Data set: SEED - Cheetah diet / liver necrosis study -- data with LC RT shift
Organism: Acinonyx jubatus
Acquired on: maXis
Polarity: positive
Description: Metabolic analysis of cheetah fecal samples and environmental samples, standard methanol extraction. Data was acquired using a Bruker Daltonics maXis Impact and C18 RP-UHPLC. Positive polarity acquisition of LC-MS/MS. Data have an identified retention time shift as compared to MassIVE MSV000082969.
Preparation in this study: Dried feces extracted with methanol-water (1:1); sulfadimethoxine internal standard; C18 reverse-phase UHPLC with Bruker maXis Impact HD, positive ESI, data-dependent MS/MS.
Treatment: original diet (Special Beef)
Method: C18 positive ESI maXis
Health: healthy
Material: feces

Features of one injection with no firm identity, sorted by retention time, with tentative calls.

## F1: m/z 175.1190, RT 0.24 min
m/z 70.0659 (1000) "C4H8N+"
m/z 71.0688 (54)
m/z 84.0793 (54)
m/z 84.9608 (220)
m/z 97.9904 (42)
m/z 113.0708 (52) "C5H9N2O+ (loss of CH6N2O)"
m/z 116.0707 (80) "C5H10NO2+ (*CCCC(N)C(=O)O)"
m/z 118.0863 (70) "C5H12NO2+ (*CCCC(N)C(=O)O)"
m/z 130.0996 (285)
m/z 158.0966 (46)
Annotation: Likely Arginine, NC(N)=NCCCC(N)C(=O)O (C6H14N4O2, [M+H]+). Likely class: Carboxylic acids and derivatives.
Ranked candidates for C6H14N4O2 [M+H]+: Arginine, NC(N)=NCCCC(N)C(=O)O 0.82; something else 0.18

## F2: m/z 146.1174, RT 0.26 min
m/z 84.0451 (370) "C4H6NO+ (loss of C3H10O)"
m/z 84.0807 (195) "C5H10N+ (loss of C2H6O2)"
m/z 84.9598 (143)
m/z 87.0444 (1000) "C4H7O2+ (loss of C3H9N)"
m/z 144.1021 (188)
m/z 146.1177 (248) "C7H16NO2+ precursor"
Annotation: [M]+ of C7H16NO2; best candidate, uncertain: Acetylcholine, CC(=O)OCC[N+](C)(C)C.
Ranked candidates for C7H16NO2 [M]+: Acetylcholine, CC(=O)OCC[N+](C)(C)C 0.56; Deoxycarnitine, C[N+](C)(C)CCCC(=O)O 0.09; something else 0.35

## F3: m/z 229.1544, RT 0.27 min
m/z 70.0653 (202) "C4H8N+"
m/z 84.0816 (41) "C5H10N+"
m/z 96.0807 (82) "C6H10N+"
m/z 114.0624 (130)
m/z 114.0913 (44) "C6H12NO+"
m/z 116.0707 (57) "C5H10NO2+"
m/z 124.0759 (47) "C7H10NO+"
m/z 142.0860 (1000) "C7H12NO2+ (loss of C4H9NO)"
m/z 143.0888 (65)
m/z 229.1550 (843) "C11H21N2O3+ precursor"
Annotation: [M]+ of C11H21N2O3; best candidate, uncertain: Tmap, CC(C(=O)N1CCCC1C(=O)[O-])[N+](C)(C)C. Likely class: Carboxylic acids and derivatives. This scan alone may not settle the call.
Ranked candidates for C11H20N2O3 [M]+: Tmap, CC(C(=O)N1CCCC1C(=O)[O-])[N+](C)(C)C 0.65; something else 0.35

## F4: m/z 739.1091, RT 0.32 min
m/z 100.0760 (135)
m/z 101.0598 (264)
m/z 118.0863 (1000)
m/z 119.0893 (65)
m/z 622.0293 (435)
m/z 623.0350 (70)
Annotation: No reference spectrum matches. No formula scored well. Low-mass fragments fit 118.0863 C5H12NO2+, 100.0760 C5H10NO+.

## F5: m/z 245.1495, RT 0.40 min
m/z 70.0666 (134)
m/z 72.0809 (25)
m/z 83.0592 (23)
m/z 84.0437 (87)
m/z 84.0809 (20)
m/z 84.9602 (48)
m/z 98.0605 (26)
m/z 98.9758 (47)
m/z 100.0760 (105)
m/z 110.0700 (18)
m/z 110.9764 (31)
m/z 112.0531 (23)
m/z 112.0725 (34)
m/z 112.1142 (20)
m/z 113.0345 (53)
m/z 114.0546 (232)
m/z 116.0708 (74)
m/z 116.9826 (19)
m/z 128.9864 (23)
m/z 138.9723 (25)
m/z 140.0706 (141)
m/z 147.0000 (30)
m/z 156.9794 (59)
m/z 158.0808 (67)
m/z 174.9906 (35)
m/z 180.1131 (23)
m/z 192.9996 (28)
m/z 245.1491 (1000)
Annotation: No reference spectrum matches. No formula scored well. Low-mass fragments fit 116.0708 C5H10NO2+, 113.0345 C4H5N2O2+, 100.0760 C5H10NO+, 98.0605 C5H8NO+, 84.0809 C5H10N+, 72.0809 C4H10N+.

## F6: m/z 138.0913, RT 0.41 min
m/z 65.0369 (72)
m/z 77.0393 (431) "C6H5+ (loss of C2H7NO)"
m/z 82.0410 (69)
m/z 91.0544 (874) "C7H7+ (loss of CH5NO)"
m/z 92.0569 (68)
m/z 93.0441 (153)
m/z 93.0687 (102)
m/z 94.0236 (55)
m/z 94.0403 (164)
m/z 95.0499 (190) "C6H7O+ (loss of C2H5N)"
m/z 103.0548 (1000) "C8H7+ (loss of H2O + NH3)"
m/z 104.0567 (124)
m/z 105.0450 (122)
m/z 107.0490 (251) "C7H7O+ (loss of CH5N)"
m/z 110.0349 (368)
m/z 112.0373 (56)
m/z 119.0361 (365)
m/z 120.0174 (62)
m/z 121.0377 (161)
m/z 121.0646 (566) "C8H9O+ (loss of NH3)"
m/z 134.9464 (57)
Annotation: Ion formula C8H12NO+; adduct and structure open. This scan alone may not settle the call.

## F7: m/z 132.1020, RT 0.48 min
m/z 69.0714 (179)
m/z 84.9620 (42)
m/z 86.0967 (1000) "C5H12N+ (loss of CH2O2)"
m/z 87.1000 (113)
Annotation: C6H14NO2+; most likely C6H13NO2 as [M+H]+. No structure assigned. Likely class: Carboxylic acids and derivatives. This scan alone may not settle the call.
Ranked candidates for C6H13NO2 [M+H]+: Leucine, CC(C)CC(N)C(=O)O 0.45; Isoleucine, CCC(C)C(N)C(=O)O 0.07; something else 0.48

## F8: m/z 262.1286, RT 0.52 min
m/z 84.0817 (183) "C5H10N+"
m/z 85.0280 (208) "C4H5O2+"
m/z 86.0969 (1000) "C5H12N+"
m/z 87.1002 (80)
m/z 101.0219 (40)
m/z 130.0855 (45)
m/z 132.1019 (748) "C6H14NO2+"
m/z 133.1026 (46)
m/z 156.9582 (46)
m/z 156.9803 (100)
m/z 174.9914 (99)
m/z 193.0011 (53)
Annotation: A weak lead: CAR 4:1;O2, C11H19NO6, [M+H]+. This scan alone may not settle the call.

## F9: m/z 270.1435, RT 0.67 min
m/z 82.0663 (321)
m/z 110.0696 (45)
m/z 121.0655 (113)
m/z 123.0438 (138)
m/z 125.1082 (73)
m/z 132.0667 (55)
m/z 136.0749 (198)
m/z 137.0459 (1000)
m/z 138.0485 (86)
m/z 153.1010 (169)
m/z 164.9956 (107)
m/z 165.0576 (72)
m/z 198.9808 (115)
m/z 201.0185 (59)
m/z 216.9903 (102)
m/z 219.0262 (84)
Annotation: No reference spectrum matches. No formula scored well. Low-mass fragments fit 132.0667 C5H10NO3+, 125.1082 C7H13N2+.

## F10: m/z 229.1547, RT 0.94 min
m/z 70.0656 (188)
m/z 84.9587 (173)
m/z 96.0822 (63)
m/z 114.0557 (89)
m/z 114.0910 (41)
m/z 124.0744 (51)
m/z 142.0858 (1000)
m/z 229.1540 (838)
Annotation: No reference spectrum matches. No formula scored well. Low-mass fragments fit 114.0557 C5H8NO2+, 70.0656 C4H8N+. Commonly read as 70.0656 (proline immonium), though other structures fit.

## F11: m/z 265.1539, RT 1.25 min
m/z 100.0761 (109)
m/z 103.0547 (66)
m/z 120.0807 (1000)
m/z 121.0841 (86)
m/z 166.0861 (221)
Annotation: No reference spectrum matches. No formula scored well. Low-mass fragments fit 120.0807 C8H10N+, 103.0547 C8H7+, 100.0761 C5H10NO+. Commonly read as 120.0807 (phenylalanine immonium), though other structures fit.

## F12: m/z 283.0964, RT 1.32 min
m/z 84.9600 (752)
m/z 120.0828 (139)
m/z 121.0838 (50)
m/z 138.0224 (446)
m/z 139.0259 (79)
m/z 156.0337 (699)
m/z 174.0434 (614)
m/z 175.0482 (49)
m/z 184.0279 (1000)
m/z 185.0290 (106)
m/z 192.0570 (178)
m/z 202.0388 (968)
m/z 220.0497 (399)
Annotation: Likely calcium adduct ion: CaC11H19N2O4+.

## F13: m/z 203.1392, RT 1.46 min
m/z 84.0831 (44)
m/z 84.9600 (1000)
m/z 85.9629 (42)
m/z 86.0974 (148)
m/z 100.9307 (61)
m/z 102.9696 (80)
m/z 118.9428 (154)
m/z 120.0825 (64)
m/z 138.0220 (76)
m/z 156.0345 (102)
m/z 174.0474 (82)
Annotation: Best ion formula, uncertain: C9H19N2O3+. This spectrum alone may not be enough to confirm it. Some main peaks are unassigned, so the spectrum may be mixed.

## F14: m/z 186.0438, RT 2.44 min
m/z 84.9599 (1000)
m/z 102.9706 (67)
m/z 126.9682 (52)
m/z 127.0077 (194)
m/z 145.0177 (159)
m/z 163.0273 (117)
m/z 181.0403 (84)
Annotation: Likely calcium adduct ion: CaC6H12NO3+.

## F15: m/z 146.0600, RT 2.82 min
m/z 84.9583 (67)
m/z 90.0459 (167) "C7H6+•"
m/z 91.0542 (1000) "C7H7+ (loss of C2HNO)"
m/z 92.0583 (68)
m/z 115.0529 (234)
m/z 116.0561 (51)
m/z 117.0575 (751) "C8H7N+•"
m/z 118.0641 (771)
m/z 119.0670 (52)
m/z 128.0479 (56)
m/z 129.0549 (54)
m/z 143.0729 (345)
m/z 144.0799 (389)
Annotation: Best ion formula, uncertain: C9H8NO+. This scan alone may not settle the call.

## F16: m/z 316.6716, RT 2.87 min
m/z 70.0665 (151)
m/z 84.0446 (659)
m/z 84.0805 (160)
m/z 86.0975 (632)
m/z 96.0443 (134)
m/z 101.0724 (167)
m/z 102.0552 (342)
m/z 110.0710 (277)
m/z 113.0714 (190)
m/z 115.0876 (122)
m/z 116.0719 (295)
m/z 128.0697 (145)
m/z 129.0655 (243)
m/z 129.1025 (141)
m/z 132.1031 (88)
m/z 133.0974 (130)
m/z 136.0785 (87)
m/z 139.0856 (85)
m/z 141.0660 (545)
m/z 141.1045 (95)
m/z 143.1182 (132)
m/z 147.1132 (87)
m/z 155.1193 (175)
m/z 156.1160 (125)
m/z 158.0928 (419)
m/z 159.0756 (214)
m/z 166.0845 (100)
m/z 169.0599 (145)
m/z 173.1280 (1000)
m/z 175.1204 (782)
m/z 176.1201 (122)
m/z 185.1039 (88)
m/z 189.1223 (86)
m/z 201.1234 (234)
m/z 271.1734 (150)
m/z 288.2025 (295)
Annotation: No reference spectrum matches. No formula scored well. Low-mass fragments fit 115.0876 C5H11N2O+, 113.0714 C5H9N2O+, 102.0552 C4H8NO2+, 86.0975 C5H12N+, 84.0805 C5H10N+, 84.0446 C4H6NO+. Commonly read as 86.0975 (leucine or isoleucine immonium), 84.0805 (lysine or pipecolate immonium), 84.0446 (glutamate or glutamine fragment), though other structures fit.
